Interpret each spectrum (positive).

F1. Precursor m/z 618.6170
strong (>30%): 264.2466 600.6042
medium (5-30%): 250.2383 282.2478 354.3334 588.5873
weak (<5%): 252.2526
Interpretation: Tentative composition C41H80NO2+. This scan alone may not settle the call. Observed at 24.9 min.

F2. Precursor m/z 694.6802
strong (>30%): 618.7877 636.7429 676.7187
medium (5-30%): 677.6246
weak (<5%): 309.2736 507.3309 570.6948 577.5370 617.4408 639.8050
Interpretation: Likely inorganic or metal-containing ion. Observed at 24.9 min.

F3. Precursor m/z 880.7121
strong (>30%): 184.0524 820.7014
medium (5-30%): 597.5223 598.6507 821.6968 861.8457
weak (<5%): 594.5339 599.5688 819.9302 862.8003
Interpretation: Tentatively the lipid PC O-44:4 (C52H98NO7P, [M+H]+). This scan alone may not settle the call. Observed at 24.9 min.
Fragment ions: 597.5223 C40H69O3+

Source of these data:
Acquired on: LTQ Velos ETD
This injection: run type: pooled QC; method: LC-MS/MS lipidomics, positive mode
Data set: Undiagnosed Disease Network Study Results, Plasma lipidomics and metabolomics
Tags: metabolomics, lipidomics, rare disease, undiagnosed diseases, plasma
